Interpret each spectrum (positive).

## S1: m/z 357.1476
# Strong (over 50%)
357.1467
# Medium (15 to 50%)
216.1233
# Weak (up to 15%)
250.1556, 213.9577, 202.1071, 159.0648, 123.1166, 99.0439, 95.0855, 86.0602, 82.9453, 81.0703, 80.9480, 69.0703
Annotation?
Candidate ion formulas, none certain: C16H25N2O5S+ 0.22. Low-mass fragments fit 123.1166 C9H15+, 95.0855 C7H11+, 86.0602 C4H8NO+, 81.0703 C6H9+, 69.0703 C5H9+. Observed at 261 s.

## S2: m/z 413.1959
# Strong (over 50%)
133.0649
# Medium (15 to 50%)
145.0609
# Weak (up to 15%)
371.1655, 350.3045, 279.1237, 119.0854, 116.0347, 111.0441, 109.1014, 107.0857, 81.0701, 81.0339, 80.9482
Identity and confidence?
Best ion formula, uncertain: C24H29O6+. Confidence 0.80. Observed at 262 s.
Peaks:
- 81.0339 C5H5O+
- 81.0701 C6H9+
- 111.0441 C6H7O2+
- 133.0649 C9H9O+
- 279.1237 C15H19O5+ loss of C9H10O

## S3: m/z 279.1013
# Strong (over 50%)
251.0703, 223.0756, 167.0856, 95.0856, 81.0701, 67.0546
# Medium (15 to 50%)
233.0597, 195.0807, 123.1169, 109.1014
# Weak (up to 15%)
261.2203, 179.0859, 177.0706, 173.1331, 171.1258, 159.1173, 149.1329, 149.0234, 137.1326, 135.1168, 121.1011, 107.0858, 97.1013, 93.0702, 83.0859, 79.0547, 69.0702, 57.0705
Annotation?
Ion C18H15O3+, likely [M+H]+ of C18H14O3; structure open. Confidence 0.83. Observed at 262 s.
Structure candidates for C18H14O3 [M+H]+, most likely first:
- 2-ethoxy-3-phenylnaphthalene-1,4-dione, CCOC1=C(c2ccccc2)C(=O)c2ccccc2C1=O 0.35
- 2-ethoxy-6-phenylnaphthalene-1,4-dione, CCOC1=CC(=O)c2cc(-c3ccccc3)ccc2C1=O 0.05
- none of these 0.60
Peaks:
- 67.0546 C5H7+
- 79.0547 C6H7+
- 81.0701 C6H9+ loss of C12H6O3
- 93.0702 C7H9+ loss of C11H6O3
- 149.0234 C8H5O3+ loss of C10H10
- 167.0856 C13H11+ loss of C5H4O3
- 177.0706 C14H9+ loss of C4H6O3
- 179.0859 C14H11+ loss of C4H4O3
- 195.0807 C14H11O+ loss of C4H4O2
- 223.0756 C15H11O2+ loss of C3H4O
- 233.0597 C16H9O2+ loss of C2H6O
- 251.0703 C16H11O3+ loss of C2H4

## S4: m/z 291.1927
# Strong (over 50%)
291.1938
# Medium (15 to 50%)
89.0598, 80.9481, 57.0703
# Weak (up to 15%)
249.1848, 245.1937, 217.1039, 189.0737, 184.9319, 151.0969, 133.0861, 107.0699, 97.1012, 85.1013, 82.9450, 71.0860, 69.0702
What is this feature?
Low-mass fragments fit 97.1012 C7H13+, 89.0598 C4H9O2+, 85.1013 C6H13+, 71.0860 C5H11+, 69.0702 C5H9+, 57.0703 C4H9+. Observed at 263 s.

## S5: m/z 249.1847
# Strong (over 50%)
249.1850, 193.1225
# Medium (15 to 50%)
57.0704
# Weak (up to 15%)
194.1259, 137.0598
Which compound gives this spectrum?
[M+H]+ of C16H24O2, probably 3',5'-Bis(tert-butyl)-4'-hydroxyacetophenone, CC(=O)c1cc(C(C)(C)C)c(O)c(C(C)(C)C)c1. Confidence 0.76. Observed at 264 s.
Structure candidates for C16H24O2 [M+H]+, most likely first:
- 3',5'-Bis(tert-butyl)-4'-hydroxyacetophenone, CC(=O)c1cc(C(C)(C)C)c(O)c(C(C)(C)C)c1 0.76
- 1-(3,5-ditert-butyl-2-hydroxyphenyl)ethanone, CC(=O)c1cc(C(C)(C)C)cc(C(C)(C)C)c1O 0.03
- 7-tert-butyl-2,2,8-trimethyl-3,4-dihydrochromen-6-ol, Cc1c2c(cc(O)c1C(C)(C)C)CCC(C)(C)O2 0.03
- none of these 0.18
Peaks:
- 57.0704 C4H9+ (piece *C(C)(C)C)
- 137.0598 C8H9O2+ loss of C8H16
- 193.1225 C12H17O2+ (piece *c1cc(C(C)=O)cc(C(C)(C)C)c1O)
- 249.1850 C16H25O2+ (precursor)

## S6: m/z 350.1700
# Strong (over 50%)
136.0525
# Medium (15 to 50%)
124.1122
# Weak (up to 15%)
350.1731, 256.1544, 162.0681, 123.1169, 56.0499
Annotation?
Candidate ion formulas, none certain: C17H24N3O5+ 0.16. Low-mass fragments fit 124.1122 C8H14N+, 123.1169 C9H15+. Observed at 265 s.

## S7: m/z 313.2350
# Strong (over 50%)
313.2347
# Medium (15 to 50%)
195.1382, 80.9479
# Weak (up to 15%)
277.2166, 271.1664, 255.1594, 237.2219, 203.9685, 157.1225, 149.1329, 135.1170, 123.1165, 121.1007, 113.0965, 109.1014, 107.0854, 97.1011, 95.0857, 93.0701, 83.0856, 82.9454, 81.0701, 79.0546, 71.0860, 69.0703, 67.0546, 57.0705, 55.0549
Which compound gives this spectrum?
Composition C16H34NaO4+; not identified further. Class: Organooxygen compounds. Another ion of the same compound would help confirm this. Confidence 0.98. Observed at 265 s.
Peaks:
- 55.0549 C4H7+
- 57.0705 C4H9+
- 67.0546 C5H7+
- 69.0703 C5H9+
- 71.0860 C5H11+
- 79.0546 C6H7+
- 81.0701 C6H9+
- 83.0856 C6H11+
- 93.0701 C7H9+
- 95.0857 C7H11+
- 97.1011 C7H13+
- 107.0854 C8H11+
- 109.1014 C8H13+
- 113.0965 C7H13O+
- 121.1007 C9H13+ loss of C7H21NaO4
- 123.1165 C9H15+ loss of C7H19NaO4
- 135.1170 C10H15+ loss of C6H19NaO4
- 149.1329 C11H17+ loss of C5H17NaO4
- 157.1225 C9H17O2+ loss of C7H17NaO2
- 237.2219 C16H29O+ loss of H5NaO3
- 313.2347 C16H34NaO4+ (precursor)

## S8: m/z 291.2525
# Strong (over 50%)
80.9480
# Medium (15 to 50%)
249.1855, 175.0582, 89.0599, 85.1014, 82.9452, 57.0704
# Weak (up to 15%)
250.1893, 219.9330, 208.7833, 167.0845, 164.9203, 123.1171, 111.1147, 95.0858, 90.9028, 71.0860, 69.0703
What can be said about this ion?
Ion C16H35O4+, likely [M+H]+ of C16H34O4; structure open. Observed at 265 s.

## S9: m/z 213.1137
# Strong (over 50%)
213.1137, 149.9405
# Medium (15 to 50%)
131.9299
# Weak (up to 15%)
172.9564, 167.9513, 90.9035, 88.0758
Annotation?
Likely inorganic or metal-containing ion. Confidence 0.80. Observed at 267 s.

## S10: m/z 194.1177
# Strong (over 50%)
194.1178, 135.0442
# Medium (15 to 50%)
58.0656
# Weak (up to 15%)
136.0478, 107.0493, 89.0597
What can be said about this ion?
Ion C11H16NO2+, likely [M]+ of C11H16NO2; structure open. Confidence 0.88. Observed at 268 s.
Structure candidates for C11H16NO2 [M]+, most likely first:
- (4-carboxyphenyl)methyl-trimethylazanium, C[N+](C)(C)Cc1ccc(C(=O)O)cc1 0.57
- (3-carboxyphenyl)methyl-trimethylazanium, C[N+](C)(C)Cc1cccc(C(=O)O)c1 0.06
- none of these 0.37
Peaks:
- 58.0656 C3H8N+ loss of C8H8O2
- 107.0493 C7H7O+ loss of C4H9NO
- 135.0442 C8H7O2+ loss of C3H9N
- 194.1178 C11H16NO2+ (precursor)

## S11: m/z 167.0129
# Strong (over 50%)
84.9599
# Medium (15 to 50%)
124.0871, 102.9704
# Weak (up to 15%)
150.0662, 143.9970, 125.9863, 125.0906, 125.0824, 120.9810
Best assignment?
Probably not a sample metabolite as such: calcium adduct ion, CaC5H7N2O2+. Confidence 0.89. Observed at 270 s.

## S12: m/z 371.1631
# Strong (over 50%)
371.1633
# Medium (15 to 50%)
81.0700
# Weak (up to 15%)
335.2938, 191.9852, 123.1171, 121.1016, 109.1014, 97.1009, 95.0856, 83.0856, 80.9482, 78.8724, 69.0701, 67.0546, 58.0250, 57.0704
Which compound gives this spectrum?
Low-mass fragments fit 123.1171 C9H15+, 121.1016 C9H13+, 109.1014 C8H13+, 97.1009 C7H13+, 95.0856 C7H11+, 83.0856 C6H11+, 81.0700 C6H9+, 69.0701 C5H9+, 67.0546 C5H7+, 57.0704 C4H9+. Observed at 272 s.

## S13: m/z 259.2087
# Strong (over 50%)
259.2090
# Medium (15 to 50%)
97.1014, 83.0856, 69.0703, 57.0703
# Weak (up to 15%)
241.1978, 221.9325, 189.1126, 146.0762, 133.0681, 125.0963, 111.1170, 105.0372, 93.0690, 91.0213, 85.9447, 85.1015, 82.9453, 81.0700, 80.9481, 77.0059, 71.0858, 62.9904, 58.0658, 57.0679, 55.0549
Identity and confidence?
Candidate ion formulas, none certain: C15H31OS+ 0.89. Top candidate: [M+H]+ of C15H30OS. Under C15H31OS+: assigned ions: 241.1978 C15H29S+, 133.0681 C6H13OS+, 125.0963 C8H13O+, 111.1170 C8H15+, 105.0372 C4H9OS+, 97.1014 C7H13+, 93.0690 C7H9+, 91.0213 C3H7OS+, 85.1015 C6H13+, 83.0856 C6H11+, 81.0700 C6H9+, 77.0059 C2H5OS+, 71.0858 C5H11+, 69.0703 C5H9+, 62.9904 CH3OS+, 57.0703 C4H9+, 55.0549 C4H7+. Neutral losses: H2O to 241.1978. Observed at 272 s.

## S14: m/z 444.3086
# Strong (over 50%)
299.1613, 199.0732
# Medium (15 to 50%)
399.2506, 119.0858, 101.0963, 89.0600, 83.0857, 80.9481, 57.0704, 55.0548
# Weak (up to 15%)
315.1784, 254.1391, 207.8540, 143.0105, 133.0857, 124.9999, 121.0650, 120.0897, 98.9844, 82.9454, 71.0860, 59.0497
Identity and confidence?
Ion C20H47NO7P+, likely [M+NH4]+ of C20H43O7P; structure open. Confidence 0.86. Observed at 273 s.
Peaks:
- 55.0548 C4H7+
- 57.0704 C4H9+
- 59.0497 C3H7O+
- 71.0860 C5H11+
- 83.0857 C6H11+
- 89.0600 C4H9O2+
- 98.9844 H4O4P+
- 101.0963 C6H13O+
- 119.0858 C9H11+
- 121.0650 C8H9O+
- 133.0857 C6H13O3+
- 143.0105 C2H8O5P+
- 199.0732 C6H16O5P+
- 299.1613 C12H28O6P+ loss of C8H19NO
- 399.2506 C18H40O7P+ loss of C2H7N

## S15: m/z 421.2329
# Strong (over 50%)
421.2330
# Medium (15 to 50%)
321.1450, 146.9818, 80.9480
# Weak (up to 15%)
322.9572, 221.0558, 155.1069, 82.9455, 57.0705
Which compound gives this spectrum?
[M+Na]+ of C18H39O7P, probably Tri(butoxyethyl)phosphate, CCCCOCCOP(=O)(OCCOCCCC)OCCOCCCC. Class: Organic phosphoric acids and derivatives. Confidence 0.72. Observed at 274 s.
Structure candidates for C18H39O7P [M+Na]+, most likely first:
- Tri(butoxyethyl)phosphate, CCCCOCCOP(=O)(OCCOCCCC)OCCOCCCC 0.72
- tris[2-(2-methylpropoxy)ethyl] phosphate, CC(C)COCCOP(=O)(OCCOCC(C)C)OCCOCC(C)C 0.10
- tris[2-[(2-methylpropan-2-yl)oxy]ethyl] phosphate, CC(C)(C)OCCOP(=O)(OCCOC(C)(C)C)OCCOC(C)(C)C 0.03
- none of these 0.15
Peaks:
- 57.0705 C4H9+ (piece *CCCC)
- 146.9818 C2H5NaO4P+
- 155.1069 C9H15O2+
- 221.0558 C6H15NaO5P+
- 321.1450 C12H27NaO6P+ loss of C6H12O
- 421.2330 C18H39NaO7P+ (precursor)

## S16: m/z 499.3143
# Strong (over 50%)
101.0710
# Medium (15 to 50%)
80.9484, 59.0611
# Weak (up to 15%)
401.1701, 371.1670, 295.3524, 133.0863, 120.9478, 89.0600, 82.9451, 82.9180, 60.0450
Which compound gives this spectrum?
Low-mass fragments fit 133.0863 C6H13O3+, 101.0710 C4H9N2O+, 89.0600 C4H9O2+, 60.0450 C2H6NO+, 59.0611 C2H7N2+. Observed at 274 s.

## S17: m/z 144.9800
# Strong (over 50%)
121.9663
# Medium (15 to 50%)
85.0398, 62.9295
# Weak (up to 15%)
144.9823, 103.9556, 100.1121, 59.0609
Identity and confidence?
No annotation. Observed at 274 s.

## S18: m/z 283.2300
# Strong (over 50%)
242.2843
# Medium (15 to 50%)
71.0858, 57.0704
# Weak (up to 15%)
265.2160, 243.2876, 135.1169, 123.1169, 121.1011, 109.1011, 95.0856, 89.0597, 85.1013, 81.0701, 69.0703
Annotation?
Low-mass fragments fit 81.0701 C6H9+, 71.0858 C5H11+, 69.0703 C5H9+, 57.0704 C4H9+. Observed at 276 s.

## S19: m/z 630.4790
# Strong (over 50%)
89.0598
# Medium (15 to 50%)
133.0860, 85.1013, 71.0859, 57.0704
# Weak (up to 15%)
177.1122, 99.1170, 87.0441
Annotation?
[M+NH4]+ of C31H64O11; a weak lead is CCCCCCCCCCCOCCOCCOCCOCCOCCOCCOCCOCCOCCOCCO or something close to it. Class: Organooxygen compounds. Confidence 0.60. Observed at 277 s.
Structure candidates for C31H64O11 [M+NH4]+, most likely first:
- CCCCCCCCCCCOCCOCCOCCOCCOCCOCCOCCOCCOCCOCCO 0.60
- none of these 0.40
Peaks:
- 57.0704 C4H9+
- 71.0859 C5H11+
- 85.1013 C6H13+
- 87.0441 C4H7O2+
- 89.0598 C4H9O2+
- 133.0860 C6H13O3+
- 177.1122 C8H17O4+

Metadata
Source given for the study: environmental samples
Instrument: Q Exactive
Preparation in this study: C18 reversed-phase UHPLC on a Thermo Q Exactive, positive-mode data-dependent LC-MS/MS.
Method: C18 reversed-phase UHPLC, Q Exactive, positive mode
Study: EMP 500 Metabolomics
Keywords: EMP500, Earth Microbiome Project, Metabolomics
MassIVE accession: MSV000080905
